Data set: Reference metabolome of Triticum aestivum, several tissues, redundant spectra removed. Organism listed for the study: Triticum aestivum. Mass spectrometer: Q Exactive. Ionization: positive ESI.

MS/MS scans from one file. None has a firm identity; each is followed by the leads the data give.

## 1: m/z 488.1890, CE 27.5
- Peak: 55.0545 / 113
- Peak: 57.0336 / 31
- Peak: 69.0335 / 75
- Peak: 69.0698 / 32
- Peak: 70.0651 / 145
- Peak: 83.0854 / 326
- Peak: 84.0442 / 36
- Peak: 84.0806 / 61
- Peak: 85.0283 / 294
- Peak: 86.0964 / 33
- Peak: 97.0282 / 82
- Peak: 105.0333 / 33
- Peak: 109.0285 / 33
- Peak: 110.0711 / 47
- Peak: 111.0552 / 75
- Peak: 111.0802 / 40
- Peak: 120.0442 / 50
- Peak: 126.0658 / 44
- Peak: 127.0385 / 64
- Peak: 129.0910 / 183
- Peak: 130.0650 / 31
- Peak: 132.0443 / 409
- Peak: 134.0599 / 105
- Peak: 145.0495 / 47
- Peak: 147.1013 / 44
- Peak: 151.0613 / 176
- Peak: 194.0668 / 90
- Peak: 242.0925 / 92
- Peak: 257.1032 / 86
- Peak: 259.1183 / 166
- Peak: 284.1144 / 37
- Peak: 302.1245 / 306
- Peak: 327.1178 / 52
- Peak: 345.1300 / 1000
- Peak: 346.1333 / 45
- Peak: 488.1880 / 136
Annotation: Fragments with one fitting formula: 151.0613 C6H7N4O+, 129.0910 C7H13O2+, 127.0385 C6H7O3+, 111.0552 C5H7N2O+, 97.0282 C5H5O2+, 85.0283 C4H5O2+, 84.0806 C5H10N+, 83.0854 C6H11+, 70.0651 C4H8N+, 69.0335 C4H5O+, 55.0545 C4H7+. Ranked ion formulas (unconfirmed): C21H26N7O7+ (100% of fragment height). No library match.

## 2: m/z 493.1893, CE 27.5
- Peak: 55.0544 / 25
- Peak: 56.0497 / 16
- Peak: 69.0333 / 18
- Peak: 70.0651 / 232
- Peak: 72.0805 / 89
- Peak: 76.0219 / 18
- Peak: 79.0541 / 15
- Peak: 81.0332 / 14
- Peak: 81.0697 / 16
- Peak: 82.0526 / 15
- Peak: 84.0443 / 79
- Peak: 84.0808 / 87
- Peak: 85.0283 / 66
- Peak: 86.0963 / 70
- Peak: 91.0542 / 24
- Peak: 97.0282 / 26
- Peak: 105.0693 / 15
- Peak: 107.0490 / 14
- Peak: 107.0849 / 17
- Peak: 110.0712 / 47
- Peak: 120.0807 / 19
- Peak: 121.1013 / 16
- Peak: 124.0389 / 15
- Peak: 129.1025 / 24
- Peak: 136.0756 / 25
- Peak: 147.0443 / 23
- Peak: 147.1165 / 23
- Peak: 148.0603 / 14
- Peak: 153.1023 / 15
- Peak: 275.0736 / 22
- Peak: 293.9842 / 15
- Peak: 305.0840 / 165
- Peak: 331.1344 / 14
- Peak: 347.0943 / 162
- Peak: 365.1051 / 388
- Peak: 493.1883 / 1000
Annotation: Fragments with one fitting formula: 147.1165 C11H15+, 136.0756 C8H10NO+, 129.1025 C6H13N2O+, 110.0712 C5H8N3+, 97.0282 C5H5O2+, 91.0542 C7H7+, 86.0963 C5H12N+, 85.0283 C4H5O2+, 84.0808 C5H10N+, 84.0443 C4H6NO+, 72.0805 C4H10N+, 70.0651 C4H8N+, 55.0544 C4H7+. No confident formula. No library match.

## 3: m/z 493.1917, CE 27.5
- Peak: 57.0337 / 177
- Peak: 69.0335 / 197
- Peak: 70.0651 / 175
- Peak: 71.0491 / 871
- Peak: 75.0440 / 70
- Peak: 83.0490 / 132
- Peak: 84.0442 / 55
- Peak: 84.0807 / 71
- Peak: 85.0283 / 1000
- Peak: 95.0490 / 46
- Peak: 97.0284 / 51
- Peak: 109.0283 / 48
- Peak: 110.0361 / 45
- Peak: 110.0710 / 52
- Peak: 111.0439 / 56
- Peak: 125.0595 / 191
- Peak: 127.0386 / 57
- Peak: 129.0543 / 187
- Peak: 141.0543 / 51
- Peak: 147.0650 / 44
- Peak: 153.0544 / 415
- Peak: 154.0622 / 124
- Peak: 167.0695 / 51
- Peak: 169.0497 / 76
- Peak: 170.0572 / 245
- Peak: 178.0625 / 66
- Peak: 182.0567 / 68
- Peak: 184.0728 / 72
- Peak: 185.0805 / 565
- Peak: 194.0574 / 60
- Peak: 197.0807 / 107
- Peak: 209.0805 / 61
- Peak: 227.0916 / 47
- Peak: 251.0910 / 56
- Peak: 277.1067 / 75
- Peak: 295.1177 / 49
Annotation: Fragments with one fitting formula: 169.0497 C8H9O4+, 153.0544 C8H9O3+, 141.0543 C7H9O3+, 129.0543 C6H9O3+, 127.0386 C6H7O3+, 125.0595 C7H9O2+, 111.0439 C6H7O2+, 110.0710 C5H8N3+, 97.0284 C5H5O2+, 85.0283 C4H5O2+, 84.0807 C5H10N+, 84.0442 C4H6NO+, 83.0490 C5H7O+, 75.0440 C3H7O2+, 71.0491 C4H7O+, 70.0651 C4H8N+, 69.0335 C4H5O+, 57.0337 C3H5O+. No confident formula. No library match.

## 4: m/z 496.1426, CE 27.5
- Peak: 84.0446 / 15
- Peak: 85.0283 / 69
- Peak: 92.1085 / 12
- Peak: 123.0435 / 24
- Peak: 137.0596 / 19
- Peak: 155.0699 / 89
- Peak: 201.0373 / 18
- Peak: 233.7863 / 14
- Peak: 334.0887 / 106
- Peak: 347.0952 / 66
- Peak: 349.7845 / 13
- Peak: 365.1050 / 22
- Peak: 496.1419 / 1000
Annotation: Best ion formula, uncertain: C20H27NNaO12+. (p = 0.84).
Peak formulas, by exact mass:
  84.0446: C4H6NO+
  85.0283: C4H5O2+
  123.0435: C7H7O2+
  137.0596: C8H9O2+
  155.0699: C8H11O3+
  201.0373: C6H10NaO6+
  334.0887: C14H17NNaO7+
  347.0952: C12H20NaO10+
  365.1050: C12H22NaO11+
  496.1419: precursor

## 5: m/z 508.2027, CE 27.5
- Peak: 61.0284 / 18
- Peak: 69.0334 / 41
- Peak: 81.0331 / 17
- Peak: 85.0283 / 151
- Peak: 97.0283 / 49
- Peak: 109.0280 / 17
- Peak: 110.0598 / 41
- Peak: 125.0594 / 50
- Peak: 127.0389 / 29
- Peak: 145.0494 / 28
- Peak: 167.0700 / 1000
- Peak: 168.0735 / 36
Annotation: Tentatively Tectoruside, COc1cc(C(C)=O)ccc1OC1OC(COC2OC(CO)C(O)C(O)C2O)C(O)C(O)C1O or a related isomer (C21H30O13, [M+NH4]+). (p = 0.50).
Chance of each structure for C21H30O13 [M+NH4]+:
  Tectoruside, COc1cc(C(C)=O)ccc1OC1OC(COC2OC(CO)C(O)C(O)C2O)C(O)C(O)C1O (0.13)
  COc1cc(CO)cc(OC)c1OC1OC(COC(=O)CC(C)(O)CC(=O)O)C(O)C(O)C1O (in silico) (0.04)
  something else (0.83)
Peak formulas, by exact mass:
  69.0334: C4H5O+
  85.0283: C4H5O2+
  97.0283: C5H5O2+
  125.0594: C7H9O2+
  167.0700: C9H11O3+

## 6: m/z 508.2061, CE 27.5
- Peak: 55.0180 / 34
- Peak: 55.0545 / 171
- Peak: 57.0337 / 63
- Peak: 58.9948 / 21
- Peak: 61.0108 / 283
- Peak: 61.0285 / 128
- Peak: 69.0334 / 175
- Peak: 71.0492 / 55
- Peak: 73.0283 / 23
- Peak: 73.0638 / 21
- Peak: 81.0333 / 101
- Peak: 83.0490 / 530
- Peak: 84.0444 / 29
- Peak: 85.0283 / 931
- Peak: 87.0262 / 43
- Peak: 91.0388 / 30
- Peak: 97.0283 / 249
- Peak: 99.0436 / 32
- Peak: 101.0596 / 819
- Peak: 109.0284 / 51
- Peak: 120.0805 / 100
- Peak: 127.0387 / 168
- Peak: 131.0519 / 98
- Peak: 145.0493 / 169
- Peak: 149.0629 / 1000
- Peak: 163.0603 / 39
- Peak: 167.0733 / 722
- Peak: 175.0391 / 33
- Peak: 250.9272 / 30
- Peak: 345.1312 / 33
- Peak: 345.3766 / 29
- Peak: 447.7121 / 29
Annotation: Fragments with one fitting formula: 145.0493 C6H9O4+, 127.0387 C6H7O3+, 120.0805 C8H10N+, 109.0284 C6H5O2+, 101.0596 C5H9O2+, 97.0283 C5H5O2+, 85.0283 C4H5O2+, 83.0490 C5H7O+, 81.0333 C5H5O+, 71.0492 C4H7O+, 69.0334 C4H5O+, 61.0285 C2H5O2+, 57.0337 C3H5O+, 55.0545 C4H7+. No confident formula. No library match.

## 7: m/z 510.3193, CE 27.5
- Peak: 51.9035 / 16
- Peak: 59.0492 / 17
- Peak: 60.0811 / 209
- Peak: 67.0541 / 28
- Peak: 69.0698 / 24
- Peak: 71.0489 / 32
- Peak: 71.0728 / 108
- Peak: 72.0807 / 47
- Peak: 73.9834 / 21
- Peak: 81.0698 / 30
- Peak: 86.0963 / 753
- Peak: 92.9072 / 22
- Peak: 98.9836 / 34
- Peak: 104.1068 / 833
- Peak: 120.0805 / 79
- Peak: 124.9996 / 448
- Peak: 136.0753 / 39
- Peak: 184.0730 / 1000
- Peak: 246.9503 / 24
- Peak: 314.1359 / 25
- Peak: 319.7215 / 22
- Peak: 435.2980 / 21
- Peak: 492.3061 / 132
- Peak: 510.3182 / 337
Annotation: Tentatively the lipid LPC 16:1;O (C24H48NO8P, [M+H]+). (p = 0.94).
Peak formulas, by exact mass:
  60.0811: C3H10N+
  72.0807: C4H10N+
  86.0963: C5H12N+
  104.1068: C5H14NO+
  120.0805: C8H10N+
  124.9996: C2H6O4P+
  184.0730: C5H15NO4P+
  492.3061: C24H47NO7P+
  510.3182: precursor

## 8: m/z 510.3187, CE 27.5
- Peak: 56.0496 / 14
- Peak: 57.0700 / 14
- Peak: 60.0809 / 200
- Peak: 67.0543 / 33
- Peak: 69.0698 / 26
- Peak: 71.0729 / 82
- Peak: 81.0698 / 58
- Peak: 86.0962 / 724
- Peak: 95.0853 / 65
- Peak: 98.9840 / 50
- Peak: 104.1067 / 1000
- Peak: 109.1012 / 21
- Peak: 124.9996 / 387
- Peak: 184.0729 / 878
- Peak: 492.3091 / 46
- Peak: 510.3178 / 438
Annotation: Tentatively the lipid LPC 16:1;O (C24H48NO8P, [M+H]+). (p = 0.96).
Peak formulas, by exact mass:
  60.0809: C3H10N+
  81.0698: C6H9+
  86.0962: C5H12N+
  95.0853: C7H11+
  98.9840: H4O4P+
  104.1067: C5H14NO+
  124.9996: C2H6O4P+
  184.0729: C5H15NO4P+
  492.3091: C24H47NO7P+
  510.3178: precursor

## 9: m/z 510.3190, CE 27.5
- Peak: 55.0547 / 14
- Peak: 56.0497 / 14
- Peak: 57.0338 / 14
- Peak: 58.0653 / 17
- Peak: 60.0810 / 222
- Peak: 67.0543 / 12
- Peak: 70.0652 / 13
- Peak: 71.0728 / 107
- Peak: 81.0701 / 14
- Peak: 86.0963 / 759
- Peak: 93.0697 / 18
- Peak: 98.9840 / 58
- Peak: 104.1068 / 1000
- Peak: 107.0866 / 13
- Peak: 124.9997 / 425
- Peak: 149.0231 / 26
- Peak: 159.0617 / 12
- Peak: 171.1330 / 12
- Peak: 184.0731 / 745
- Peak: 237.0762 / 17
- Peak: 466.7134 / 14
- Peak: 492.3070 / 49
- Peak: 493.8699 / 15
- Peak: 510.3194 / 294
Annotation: Tentatively the lipid LPC 16:1;O (C24H48NO8P, [M+H]+). (p = 0.95).
Peak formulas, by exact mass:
  60.0810: C3H10N+
  86.0963: C5H12N+
  98.9840: H4O4P+
  104.1068: C5H14NO+
  124.9997: C2H6O4P+
  184.0731: C5H15NO4P+
  492.3070: C24H47NO7P+
  510.3194: precursor

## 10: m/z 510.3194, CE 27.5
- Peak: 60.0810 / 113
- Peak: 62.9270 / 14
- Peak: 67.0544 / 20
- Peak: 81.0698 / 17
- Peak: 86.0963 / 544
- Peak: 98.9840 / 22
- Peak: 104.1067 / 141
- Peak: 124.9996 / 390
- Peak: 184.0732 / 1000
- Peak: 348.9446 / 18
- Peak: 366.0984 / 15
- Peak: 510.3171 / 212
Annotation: Tentatively the lipid LPC 16:1;O (C24H48NO8P, [M+H]+). (p = 0.91).
Peak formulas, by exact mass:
  60.0810: C3H10N+
  86.0963: C5H12N+
  104.1067: C5H14NO+
  124.9996: C2H6O4P+
  184.0732: C5H15NO4P+
  510.3171: precursor

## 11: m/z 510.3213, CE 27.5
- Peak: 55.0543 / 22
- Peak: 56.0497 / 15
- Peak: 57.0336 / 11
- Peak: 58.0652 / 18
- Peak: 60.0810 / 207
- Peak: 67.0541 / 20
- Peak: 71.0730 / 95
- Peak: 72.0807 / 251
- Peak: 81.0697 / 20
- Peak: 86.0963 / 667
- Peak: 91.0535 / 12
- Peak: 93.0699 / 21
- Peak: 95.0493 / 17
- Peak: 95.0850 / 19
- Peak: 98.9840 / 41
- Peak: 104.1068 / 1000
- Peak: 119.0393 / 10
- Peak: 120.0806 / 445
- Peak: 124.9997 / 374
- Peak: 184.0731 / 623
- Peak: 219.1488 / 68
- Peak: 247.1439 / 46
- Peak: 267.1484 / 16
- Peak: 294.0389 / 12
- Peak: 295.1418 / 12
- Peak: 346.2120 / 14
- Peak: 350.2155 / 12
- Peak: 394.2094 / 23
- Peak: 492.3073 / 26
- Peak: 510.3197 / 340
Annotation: Tentatively the lipid LPC 16:1;O (C24H48NO8P, [M+H]+). (p = 0.93).
Peak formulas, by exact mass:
  60.0810: C3H10N+
  72.0807: C4H10N+
  86.0963: C5H12N+
  98.9840: H4O4P+
  104.1068: C5H14NO+
  120.0806: C8H10N+
  124.9997: C2H6O4P+
  184.0731: C5H15NO4P+
  510.3197: precursor

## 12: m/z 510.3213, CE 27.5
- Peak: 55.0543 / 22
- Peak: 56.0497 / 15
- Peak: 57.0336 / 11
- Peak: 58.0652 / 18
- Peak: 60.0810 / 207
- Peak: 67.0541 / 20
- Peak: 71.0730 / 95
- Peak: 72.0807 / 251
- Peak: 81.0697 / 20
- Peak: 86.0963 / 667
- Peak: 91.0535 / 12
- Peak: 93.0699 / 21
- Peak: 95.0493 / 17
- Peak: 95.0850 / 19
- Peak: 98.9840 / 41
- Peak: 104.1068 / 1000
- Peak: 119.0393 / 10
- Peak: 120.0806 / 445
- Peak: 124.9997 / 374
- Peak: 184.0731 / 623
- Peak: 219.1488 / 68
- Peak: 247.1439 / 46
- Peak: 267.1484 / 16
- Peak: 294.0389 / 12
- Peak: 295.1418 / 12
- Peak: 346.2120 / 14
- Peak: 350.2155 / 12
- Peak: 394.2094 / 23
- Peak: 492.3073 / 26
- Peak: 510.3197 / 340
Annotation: Tentatively the lipid LPC 16:1;O (C24H48NO8P, [M+H]+). (p = 0.93).
Peak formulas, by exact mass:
  60.0810: C3H10N+
  72.0807: C4H10N+
  86.0963: C5H12N+
  98.9840: H4O4P+
  104.1068: C5H14NO+
  120.0806: C8H10N+
  124.9997: C2H6O4P+
  184.0731: C5H15NO4P+
  510.3197: precursor

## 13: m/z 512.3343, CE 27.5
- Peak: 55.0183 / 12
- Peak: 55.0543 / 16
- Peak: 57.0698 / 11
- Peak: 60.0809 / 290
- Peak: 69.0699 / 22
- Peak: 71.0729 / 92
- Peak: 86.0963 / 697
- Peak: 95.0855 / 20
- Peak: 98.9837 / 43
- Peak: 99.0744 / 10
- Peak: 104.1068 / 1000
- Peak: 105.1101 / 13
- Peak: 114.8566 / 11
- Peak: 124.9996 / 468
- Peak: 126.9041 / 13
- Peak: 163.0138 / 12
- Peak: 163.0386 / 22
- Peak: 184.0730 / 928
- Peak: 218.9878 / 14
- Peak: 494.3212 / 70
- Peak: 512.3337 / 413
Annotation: Tentatively the lipid LPC 16:0;O (C24H50NO8P, [M+H]+). (p = 0.97).
Peak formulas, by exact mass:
  60.0809: C3H10N+
  86.0963: C5H12N+
  98.9837: H4O4P+
  104.1068: C5H14NO+
  124.9996: C2H6O4P+
  184.0730: C5H15NO4P+
  512.3337: precursor

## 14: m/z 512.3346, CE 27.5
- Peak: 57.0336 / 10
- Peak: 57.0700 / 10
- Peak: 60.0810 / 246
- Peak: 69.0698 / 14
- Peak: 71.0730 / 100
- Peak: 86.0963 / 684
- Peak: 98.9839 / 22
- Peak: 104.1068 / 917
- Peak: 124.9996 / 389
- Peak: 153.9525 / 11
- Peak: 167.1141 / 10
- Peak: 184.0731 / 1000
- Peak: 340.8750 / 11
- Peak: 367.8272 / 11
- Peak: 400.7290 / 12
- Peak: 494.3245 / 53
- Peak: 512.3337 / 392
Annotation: Tentatively the lipid LPC 16:0;O (C24H50NO8P, [M+H]+). (p = 0.97).
Peak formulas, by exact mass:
  60.0810: C3H10N+
  86.0963: C5H12N+
  104.1068: C5H14NO+
  124.9996: C2H6O4P+
  184.0731: C5H15NO4P+
  494.3245: C24H49NO7P+
  512.3337: precursor

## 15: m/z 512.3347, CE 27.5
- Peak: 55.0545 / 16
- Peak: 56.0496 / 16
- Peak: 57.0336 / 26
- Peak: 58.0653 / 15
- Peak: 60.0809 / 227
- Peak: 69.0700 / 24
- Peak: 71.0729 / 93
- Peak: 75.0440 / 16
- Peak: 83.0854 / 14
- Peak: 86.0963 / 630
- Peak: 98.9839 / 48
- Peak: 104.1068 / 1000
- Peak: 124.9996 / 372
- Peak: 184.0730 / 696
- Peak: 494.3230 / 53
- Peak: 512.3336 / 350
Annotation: Tentatively the lipid LPC 16:0;O (C24H50NO8P, [M+H]+). (p = 0.97).
Peak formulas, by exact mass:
  60.0809: C3H10N+
  86.0963: C5H12N+
  98.9839: H4O4P+
  104.1068: C5H14NO+
  124.9996: C2H6O4P+
  184.0730: C5H15NO4P+
  494.3230: C24H49NO7P+
  512.3336: precursor

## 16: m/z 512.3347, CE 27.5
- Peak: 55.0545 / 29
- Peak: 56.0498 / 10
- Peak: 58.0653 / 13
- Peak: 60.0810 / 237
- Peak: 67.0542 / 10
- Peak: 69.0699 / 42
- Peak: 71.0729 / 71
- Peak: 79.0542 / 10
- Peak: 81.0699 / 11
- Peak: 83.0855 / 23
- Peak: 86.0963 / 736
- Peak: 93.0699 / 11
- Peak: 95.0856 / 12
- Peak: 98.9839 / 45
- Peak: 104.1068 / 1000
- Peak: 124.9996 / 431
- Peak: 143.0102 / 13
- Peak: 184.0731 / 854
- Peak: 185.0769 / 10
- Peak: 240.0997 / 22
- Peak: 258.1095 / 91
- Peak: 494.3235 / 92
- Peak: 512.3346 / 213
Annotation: Tentatively the lipid LPC 16:0;O (C24H50NO8P, [M+H]+). (p = 0.97).
Peak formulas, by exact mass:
  60.0810: C3H10N+
  69.0699: C5H9+
  86.0963: C5H12N+
  98.9839: H4O4P+
  104.1068: C5H14NO+
  124.9996: C2H6O4P+
  184.0731: C5H15NO4P+
  258.1095: C8H21NO6P+
  494.3235: C24H49NO7P+
  512.3346: precursor
